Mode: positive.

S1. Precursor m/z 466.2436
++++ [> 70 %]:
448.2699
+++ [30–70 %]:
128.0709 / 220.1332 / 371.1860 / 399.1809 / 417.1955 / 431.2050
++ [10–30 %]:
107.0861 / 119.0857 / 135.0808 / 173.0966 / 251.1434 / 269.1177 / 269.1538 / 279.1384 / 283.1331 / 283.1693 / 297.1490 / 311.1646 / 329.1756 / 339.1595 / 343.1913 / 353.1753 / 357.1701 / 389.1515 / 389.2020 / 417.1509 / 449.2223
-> Ion formula C24H36NO8+; adduct and structure open. tR 9.1 min.
Peaks:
m/z 107.0861 C8H11+
m/z 119.0857 C9H11+
m/z 135.0808 C9H11O+
m/z 173.0966 C12H13O+
m/z 220.1332 C13H18NO2+
m/z 251.1434 C18H19O+
m/z 269.1538 C18H21O2+ (C6H15NO6 lost)
m/z 283.1693 C19H23O2+ (C5H13NO6 lost)
m/z 329.1756 C20H25O4+ (C4H11NO4 lost)
m/z 339.1595 C21H23O4+ (C3H13NO4 lost)
m/z 343.1913 C21H27O4+ (C3H9NO4 lost)
m/z 353.1753 C22H25O4+ (C2H11NO4 lost)
m/z 357.1701 C21H25O5+ (C3H11NO3 lost)
m/z 371.1860 C22H27O5+ (C2H9NO3 lost)
m/z 399.1809 C23H27O6+ (CH9NO2 lost)

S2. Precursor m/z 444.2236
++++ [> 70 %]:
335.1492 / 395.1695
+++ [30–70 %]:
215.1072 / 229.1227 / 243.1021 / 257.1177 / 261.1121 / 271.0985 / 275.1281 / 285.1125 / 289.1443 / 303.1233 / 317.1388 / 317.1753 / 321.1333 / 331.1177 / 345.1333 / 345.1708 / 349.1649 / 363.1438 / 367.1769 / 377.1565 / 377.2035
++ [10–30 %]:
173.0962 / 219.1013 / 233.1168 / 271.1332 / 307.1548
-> Ion C21H34NO9+, likely [M+NH4]+ of C21H30O9; structure open. tR 9.1 min.
Peaks:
m/z 173.0962 C12H13O+
m/z 215.1072 C14H15O2+
m/z 229.1227 C15H17O2+
m/z 243.1021 C15H15O3+
m/z 307.1548 C17H23O5+ (C4H11NO4 lost)
m/z 317.1388 C18H21O5+ (C3H13NO4 lost)
m/z 317.1753 C19H25O4+ (C2H9NO5 lost)
m/z 331.1177 C18H19O6+ (C3H15NO3 lost)
m/z 335.1492 C18H23O6+ (C3H11NO3 lost)
m/z 345.1333 C19H21O6+ (C2H13NO3 lost)
m/z 345.1708 C20H25O5+ (CH9NO4 lost)
m/z 349.1649 C19H25O6+ (C2H9NO3 lost)
m/z 363.1438 C19H23O7+ (C2H11NO2 lost)
m/z 367.1769 C19H27O7+ (C2H7NO2 lost)

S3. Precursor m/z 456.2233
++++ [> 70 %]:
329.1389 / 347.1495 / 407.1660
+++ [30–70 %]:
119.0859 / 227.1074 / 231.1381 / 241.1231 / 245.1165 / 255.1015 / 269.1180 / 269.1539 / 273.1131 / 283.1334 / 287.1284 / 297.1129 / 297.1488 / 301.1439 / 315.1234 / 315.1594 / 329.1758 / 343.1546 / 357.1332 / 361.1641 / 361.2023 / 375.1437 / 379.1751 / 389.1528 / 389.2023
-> Ion C22H34NO9+, likely [M+NH4]+ of C22H30O9; structure open. tR 9.1 min.

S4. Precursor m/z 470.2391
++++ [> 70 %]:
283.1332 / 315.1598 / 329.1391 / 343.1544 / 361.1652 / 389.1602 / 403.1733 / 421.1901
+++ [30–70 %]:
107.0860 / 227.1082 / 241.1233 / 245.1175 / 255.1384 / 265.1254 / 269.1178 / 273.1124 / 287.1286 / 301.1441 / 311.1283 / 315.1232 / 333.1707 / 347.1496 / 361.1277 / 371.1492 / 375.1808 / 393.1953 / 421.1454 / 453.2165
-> Ion C23H36NO9+, likely [M+NH4]+ of C23H32O9; structure open. tR 9.1 min.
Peaks:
m/z 107.0860 C8H11+
m/z 227.1082 C15H15O2+
m/z 241.1233 C16H17O2+
m/z 245.1175 C15H17O3+
m/z 255.1384 C17H19O2+
m/z 333.1707 C19H25O5+ (C4H11NO4 lost)
m/z 343.1544 C20H23O5+ (C3H13NO4 lost)
m/z 361.1652 C20H25O6+ (C3H11NO3 lost)
m/z 371.1492 C21H23O6+ (C2H13NO3 lost)
m/z 375.1808 C21H27O6+ (C2H9NO3 lost)
m/z 389.1602 C21H25O7+ (C2H11NO2 lost)

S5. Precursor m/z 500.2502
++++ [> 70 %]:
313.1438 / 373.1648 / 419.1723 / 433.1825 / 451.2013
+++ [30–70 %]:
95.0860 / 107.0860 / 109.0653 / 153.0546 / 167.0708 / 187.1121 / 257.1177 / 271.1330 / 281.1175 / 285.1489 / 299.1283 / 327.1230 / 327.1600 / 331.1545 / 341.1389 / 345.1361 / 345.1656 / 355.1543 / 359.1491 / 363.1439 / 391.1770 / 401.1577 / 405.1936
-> Ion C24H38NO10+, likely [M+NH4]+ of C24H34O10; structure open. tR 9.1 min.

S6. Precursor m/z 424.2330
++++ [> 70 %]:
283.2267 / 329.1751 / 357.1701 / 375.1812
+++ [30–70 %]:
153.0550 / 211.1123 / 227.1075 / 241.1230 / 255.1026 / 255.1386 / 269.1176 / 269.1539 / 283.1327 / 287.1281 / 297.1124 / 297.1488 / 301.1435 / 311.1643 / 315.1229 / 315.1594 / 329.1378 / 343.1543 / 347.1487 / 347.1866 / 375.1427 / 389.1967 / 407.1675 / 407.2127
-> Ion C22H34NO7+, likely [M+NH4]+ of C22H30O7; structure open. tR 9.2 min.
Peaks:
m/z 153.0550 C8H9O3+
m/z 211.1123 C15H15O+
m/z 227.1075 C15H15O2+ (C7H19NO5 lost)
m/z 297.1488 C19H21O3+ (C3H13NO4 lost)
m/z 311.1643 C20H23O3+ (C2H11NO4 lost)
m/z 315.1594 C19H23O4+ (C3H11NO3 lost)
m/z 329.1751 C20H25O4+ (C2H9NO3 lost)
m/z 343.1543 C20H23O5+ (C2H11NO2 lost)
m/z 347.1866 C20H27O5+ (C2H7NO2 lost)
m/z 357.1701 C21H25O5+ (CH9NO2 lost)
m/z 375.1812 C21H27O6+ (CH7NO lost)
m/z 389.1967 C22H29O6+ (H2O + NH3 lost)

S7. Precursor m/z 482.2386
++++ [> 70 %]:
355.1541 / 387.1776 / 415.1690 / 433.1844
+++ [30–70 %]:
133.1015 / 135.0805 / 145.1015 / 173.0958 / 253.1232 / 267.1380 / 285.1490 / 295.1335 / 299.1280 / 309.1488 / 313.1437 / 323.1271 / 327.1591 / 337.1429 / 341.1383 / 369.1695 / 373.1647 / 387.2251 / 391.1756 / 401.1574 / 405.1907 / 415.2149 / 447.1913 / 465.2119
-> Ion C24H36NO9+, likely [M+NH4]+ of C24H32O9; structure open. tR 9.2 min.

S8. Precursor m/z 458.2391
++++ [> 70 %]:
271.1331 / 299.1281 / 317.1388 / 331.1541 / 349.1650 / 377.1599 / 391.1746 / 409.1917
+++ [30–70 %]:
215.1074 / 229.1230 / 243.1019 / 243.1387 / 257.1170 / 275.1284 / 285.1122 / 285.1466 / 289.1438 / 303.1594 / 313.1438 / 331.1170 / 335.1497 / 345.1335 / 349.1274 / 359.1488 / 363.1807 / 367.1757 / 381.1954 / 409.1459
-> Ion C22H36NO9+, likely [M+NH4]+ of C22H32O9; structure open. tR 9.2 min.

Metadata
Source given for the study: environmental samples
Instrument: Q Exactive
Preparation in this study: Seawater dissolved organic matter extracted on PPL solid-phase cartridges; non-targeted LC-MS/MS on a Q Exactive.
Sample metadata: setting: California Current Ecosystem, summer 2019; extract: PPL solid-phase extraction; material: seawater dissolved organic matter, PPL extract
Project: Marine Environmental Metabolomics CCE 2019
